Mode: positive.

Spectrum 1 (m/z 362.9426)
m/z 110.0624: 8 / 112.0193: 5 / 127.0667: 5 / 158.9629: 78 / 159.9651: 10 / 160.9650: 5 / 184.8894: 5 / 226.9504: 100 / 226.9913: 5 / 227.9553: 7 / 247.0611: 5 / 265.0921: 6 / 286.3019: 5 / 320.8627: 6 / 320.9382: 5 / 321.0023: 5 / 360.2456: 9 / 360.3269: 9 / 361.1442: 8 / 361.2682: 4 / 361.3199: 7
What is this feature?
Likely inorganic or metal-containing ion. Retention 671 s.

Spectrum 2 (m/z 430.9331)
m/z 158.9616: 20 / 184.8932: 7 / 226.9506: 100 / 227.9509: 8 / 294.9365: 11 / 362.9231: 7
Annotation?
Likely inorganic or metal-containing ion. Retention 690 s.

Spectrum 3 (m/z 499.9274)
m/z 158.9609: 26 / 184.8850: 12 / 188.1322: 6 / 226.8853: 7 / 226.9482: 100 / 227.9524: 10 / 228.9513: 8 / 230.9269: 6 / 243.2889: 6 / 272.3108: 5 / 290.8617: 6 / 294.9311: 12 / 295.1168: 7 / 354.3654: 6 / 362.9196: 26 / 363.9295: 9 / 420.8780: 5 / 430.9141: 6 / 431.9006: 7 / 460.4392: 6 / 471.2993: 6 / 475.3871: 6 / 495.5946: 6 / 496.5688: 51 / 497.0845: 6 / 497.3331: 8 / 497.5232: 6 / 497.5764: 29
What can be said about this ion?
Likely inorganic or metal-containing ion. Retention 744 s.

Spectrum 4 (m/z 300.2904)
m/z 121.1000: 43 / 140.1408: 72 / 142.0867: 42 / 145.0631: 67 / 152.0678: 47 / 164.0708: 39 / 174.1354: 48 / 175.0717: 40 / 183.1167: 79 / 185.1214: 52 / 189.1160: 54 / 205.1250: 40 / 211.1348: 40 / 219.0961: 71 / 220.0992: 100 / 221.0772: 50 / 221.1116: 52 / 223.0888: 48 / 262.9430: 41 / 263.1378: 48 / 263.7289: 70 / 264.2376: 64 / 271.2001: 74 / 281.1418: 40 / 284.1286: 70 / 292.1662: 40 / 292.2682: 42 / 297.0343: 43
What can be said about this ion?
Tentative composition C18H38NO2+. This scan alone may not settle the call. Retention 180 s.

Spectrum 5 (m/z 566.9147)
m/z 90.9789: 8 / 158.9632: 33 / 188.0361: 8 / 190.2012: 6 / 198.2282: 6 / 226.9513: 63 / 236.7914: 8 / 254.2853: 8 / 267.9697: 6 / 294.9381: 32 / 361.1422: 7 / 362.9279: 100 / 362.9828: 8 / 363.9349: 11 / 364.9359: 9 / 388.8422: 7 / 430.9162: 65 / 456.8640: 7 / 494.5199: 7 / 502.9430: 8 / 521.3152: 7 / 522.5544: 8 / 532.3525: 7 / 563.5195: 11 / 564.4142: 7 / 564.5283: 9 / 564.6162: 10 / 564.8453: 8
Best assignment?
Likely inorganic or metal-containing ion. This scan alone may not settle the call. Retention 678 s.

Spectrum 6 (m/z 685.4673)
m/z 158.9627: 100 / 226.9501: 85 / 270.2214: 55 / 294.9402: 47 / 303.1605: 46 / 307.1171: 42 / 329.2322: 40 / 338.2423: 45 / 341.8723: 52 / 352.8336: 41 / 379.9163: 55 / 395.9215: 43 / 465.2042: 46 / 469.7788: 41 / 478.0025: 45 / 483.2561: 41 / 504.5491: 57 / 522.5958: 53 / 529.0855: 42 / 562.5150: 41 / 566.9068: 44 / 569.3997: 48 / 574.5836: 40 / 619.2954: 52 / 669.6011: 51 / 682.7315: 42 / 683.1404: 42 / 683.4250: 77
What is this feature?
Tentative composition C41H65O8+. Retention 674 s.

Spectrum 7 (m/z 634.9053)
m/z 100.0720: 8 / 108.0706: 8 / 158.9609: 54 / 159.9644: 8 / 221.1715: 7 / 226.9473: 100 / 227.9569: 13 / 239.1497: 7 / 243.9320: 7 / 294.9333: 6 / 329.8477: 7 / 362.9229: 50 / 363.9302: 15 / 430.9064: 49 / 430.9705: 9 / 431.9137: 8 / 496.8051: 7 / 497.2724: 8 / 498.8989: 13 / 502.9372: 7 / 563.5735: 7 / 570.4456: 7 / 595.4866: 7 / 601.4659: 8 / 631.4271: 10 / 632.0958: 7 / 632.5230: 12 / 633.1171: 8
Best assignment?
Likely inorganic or metal-containing ion. Retention 736 s.

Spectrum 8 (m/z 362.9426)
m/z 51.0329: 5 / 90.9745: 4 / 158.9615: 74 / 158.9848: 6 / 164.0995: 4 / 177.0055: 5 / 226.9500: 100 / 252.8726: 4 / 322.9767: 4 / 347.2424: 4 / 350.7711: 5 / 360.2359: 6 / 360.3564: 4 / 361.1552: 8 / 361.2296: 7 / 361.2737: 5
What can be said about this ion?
Likely inorganic or metal-containing ion. Retention 702 s.

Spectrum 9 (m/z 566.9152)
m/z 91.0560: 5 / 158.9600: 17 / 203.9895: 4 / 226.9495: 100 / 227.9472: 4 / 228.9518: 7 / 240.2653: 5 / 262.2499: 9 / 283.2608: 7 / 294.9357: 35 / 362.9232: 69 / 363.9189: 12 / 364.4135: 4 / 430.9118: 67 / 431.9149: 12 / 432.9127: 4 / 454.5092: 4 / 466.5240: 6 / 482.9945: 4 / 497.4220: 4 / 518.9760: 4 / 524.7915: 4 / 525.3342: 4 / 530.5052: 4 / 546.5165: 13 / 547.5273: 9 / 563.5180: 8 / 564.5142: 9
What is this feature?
Likely inorganic or metal-containing ion. Retention 737 s.

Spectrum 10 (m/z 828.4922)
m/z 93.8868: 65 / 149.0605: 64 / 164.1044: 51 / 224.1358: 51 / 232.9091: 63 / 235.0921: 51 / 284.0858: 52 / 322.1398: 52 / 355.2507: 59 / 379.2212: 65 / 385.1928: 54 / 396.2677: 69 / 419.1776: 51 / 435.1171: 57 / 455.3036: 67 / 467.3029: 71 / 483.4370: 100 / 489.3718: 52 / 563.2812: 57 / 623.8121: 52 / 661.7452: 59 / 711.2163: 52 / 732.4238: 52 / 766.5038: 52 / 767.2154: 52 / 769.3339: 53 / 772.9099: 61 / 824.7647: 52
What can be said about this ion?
Ion C44H70N5O8S+, likely [M+H]+ of C44H69N5O8S; structure open. This scan alone may not settle the call. Retention 428 s.
Peaks: 149.0605 C9H9O2+ | 224.1358 C6H18N5O4+ | 732.4238 C39H62N3O8S+ (loss of C5H8N2)

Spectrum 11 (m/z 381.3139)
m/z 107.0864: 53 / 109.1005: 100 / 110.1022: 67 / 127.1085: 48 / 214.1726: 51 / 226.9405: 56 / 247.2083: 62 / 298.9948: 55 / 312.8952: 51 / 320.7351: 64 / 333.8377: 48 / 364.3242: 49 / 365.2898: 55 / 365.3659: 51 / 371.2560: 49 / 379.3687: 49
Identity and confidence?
Tentative composition C27H41O+. This scan alone may not settle the call. Retention 563 s.

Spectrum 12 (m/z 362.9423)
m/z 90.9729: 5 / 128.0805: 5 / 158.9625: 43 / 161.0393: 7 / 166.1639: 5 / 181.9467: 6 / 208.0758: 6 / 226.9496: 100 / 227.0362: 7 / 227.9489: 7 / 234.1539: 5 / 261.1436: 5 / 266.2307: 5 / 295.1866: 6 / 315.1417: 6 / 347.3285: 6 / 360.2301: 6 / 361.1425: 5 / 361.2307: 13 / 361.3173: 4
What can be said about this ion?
Likely inorganic or metal-containing ion. Retention 639 s.

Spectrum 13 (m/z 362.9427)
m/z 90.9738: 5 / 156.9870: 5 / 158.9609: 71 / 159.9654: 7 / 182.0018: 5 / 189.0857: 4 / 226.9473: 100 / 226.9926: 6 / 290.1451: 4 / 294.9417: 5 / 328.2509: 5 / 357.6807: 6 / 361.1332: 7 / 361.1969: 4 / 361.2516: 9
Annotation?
Likely inorganic or metal-containing ion. Retention 734 s.

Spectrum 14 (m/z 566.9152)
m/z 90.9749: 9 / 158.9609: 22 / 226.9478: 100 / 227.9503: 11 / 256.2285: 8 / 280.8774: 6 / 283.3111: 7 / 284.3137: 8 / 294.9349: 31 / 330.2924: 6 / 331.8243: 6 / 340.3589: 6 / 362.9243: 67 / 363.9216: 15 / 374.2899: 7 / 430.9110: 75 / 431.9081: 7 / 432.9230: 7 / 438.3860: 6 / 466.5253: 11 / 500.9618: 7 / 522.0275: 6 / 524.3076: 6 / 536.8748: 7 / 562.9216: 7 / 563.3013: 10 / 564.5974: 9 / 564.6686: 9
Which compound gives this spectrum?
Likely inorganic or metal-containing ion. Retention 647 s.

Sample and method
Organism: Cyanobacteria
Mass spectrometer: maXis
Study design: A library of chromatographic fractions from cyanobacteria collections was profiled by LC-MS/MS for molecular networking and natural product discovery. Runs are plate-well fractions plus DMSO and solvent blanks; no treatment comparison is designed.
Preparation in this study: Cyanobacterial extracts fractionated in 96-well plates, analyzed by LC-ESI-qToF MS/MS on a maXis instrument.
Method: LC-ESI-qToF MS/MS, maXis
Study: Cyanobacteria
